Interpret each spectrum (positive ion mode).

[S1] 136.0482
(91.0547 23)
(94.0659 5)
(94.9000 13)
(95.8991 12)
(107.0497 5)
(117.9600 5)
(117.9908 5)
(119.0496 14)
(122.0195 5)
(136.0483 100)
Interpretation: Composition C4H7N3NaO+; not identified further. This ion alone may not settle the call. RT = 0.3 min

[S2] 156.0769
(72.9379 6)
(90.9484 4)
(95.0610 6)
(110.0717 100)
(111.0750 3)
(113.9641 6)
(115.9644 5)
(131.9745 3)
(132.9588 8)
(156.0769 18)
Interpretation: [M+H]+ of C6H9N3O2; probably histidine, NC(Cc1c[nH]cn1)C(=O)O or a near isomer. Confidence 0.82. RT = 0.3 min.
Fragment ions: 95.0610 C5H7N2+ | 110.0717 C5H8N3+ | 156.0769 C6H10N3O2+ (precursor)
Structure candidates for C6H9N3O2 [M+H]+, most likely first: histidine, NC(Cc1c[nH]cn1)C(=O)O 45% | something else 55%

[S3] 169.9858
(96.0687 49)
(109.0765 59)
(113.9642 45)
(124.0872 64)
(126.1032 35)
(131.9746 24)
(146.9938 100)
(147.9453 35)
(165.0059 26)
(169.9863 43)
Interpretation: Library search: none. No formula scored well. RT = 0.3 min

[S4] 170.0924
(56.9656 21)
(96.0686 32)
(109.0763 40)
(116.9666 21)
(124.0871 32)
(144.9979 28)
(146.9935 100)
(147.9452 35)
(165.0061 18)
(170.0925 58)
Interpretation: C7H12N3O2+; most likely C7H11N3O2 as [M+H]+. No structure assigned. Much of the strong signal is not assigned to this ion. RT = 0.3 min

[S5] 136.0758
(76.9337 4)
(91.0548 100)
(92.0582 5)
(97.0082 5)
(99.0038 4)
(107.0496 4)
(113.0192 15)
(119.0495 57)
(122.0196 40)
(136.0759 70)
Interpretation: Composition C8H10NO+; not identified further. A better scan would help confirm this. Confidence 0.98. RT = 0.4 min.
Fragment ions: 91.0548 C7H7+ | 119.0495 C8H7O+ | 136.0759 C8H10NO+ (precursor)

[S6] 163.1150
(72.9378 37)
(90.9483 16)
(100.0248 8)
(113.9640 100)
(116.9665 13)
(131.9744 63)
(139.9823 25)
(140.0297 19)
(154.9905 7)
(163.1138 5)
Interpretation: Ion formula probably C8H19OS+. This spectrum alone may not be enough to confirm it. Much of the strong signal is not assigned to this ion. RT = 4.1 min

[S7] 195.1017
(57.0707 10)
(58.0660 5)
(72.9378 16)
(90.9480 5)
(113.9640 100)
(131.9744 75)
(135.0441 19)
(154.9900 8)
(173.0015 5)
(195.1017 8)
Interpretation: C11H15O3+; most likely C11H14O3 as [M+H]+. No structure assigned. Much of the strong signal is not assigned to this ion. RT = 4.7 min

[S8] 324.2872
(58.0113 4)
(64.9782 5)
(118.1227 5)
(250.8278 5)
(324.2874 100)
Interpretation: Composition C18H39NNaO2+; not identified further. This ion alone may not settle the call. RT = 5.7 min

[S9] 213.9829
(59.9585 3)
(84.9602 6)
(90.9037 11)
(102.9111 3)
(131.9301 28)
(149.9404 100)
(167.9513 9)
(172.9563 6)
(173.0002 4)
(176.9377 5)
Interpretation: Reads as inorganic or metal-containing ion. Confidence 0.80. RT = 6.1 min

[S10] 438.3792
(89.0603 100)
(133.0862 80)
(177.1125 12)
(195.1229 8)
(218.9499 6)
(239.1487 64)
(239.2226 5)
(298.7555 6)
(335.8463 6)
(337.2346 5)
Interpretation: C23H52NO6+; most likely C23H48O6 as [M+NH4]+. No structure assigned. Class: Organooxygen compounds. Confidence 0.88. RT = 7.4 min.
Fragment ions: 195.1229 C8H19O5+ | 239.1487 C10H23O6+
Structure candidates for C23H48O6 [M+NH4]+, most likely first: 2-[2-[2-[2-(2-tridecoxyethoxy)ethoxy]ethoxy]ethoxy]ethanol, CCCCCCCCCCCCCOCCOCCOCCOCCOCCO 13% | CCCCCCCCCCCC(C)OCCOCCOCCOCCOCCO (in silico) 8% | CCCCCCCC(CCCCC)OCCOCCOCCOCCOCCO 3% | something else 76%

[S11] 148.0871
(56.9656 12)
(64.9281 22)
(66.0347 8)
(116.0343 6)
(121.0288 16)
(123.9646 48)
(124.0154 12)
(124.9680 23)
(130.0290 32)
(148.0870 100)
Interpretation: Ion formula probably C8H10N3+. Much of the strong signal is not assigned to this ion. RT = 7.5 min

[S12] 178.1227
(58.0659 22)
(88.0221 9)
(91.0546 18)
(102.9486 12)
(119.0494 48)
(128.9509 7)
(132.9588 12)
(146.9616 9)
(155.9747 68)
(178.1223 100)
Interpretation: Composition C11H16NO+; not identified further. RT = 9.0 min

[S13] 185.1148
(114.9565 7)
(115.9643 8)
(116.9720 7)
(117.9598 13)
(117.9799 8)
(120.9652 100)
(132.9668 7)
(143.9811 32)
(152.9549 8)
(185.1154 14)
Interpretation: Reads as inorganic or metal-containing ion. Confidence 0.80. RT = 11.9 min

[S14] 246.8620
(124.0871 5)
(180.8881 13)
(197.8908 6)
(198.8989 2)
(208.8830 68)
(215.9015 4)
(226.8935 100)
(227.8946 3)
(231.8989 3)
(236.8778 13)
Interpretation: Reads as inorganic or metal-containing ion. Confidence 0.80. RT = 11.9 min

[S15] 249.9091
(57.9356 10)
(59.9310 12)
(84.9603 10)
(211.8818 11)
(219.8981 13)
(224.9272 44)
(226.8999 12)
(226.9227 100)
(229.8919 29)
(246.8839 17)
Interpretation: Reads as inorganic or metal-containing ion. Confidence 0.65. RT = 12.0 min

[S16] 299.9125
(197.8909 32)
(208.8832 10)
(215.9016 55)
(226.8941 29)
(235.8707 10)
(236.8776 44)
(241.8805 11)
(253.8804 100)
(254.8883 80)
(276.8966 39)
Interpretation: Reads as inorganic or metal-containing ion. Confidence 0.80. RT = 12.0 min

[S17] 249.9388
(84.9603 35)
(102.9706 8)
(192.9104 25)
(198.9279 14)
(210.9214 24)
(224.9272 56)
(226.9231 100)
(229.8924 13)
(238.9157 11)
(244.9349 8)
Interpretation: Reads as inorganic or metal-containing ion. Confidence 0.80. RT = 12.0 min

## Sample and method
Acquired on: Q Exactive
Sample: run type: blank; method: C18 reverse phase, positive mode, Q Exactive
Data set: ONR Primary - Stool and Plasma
MassIVE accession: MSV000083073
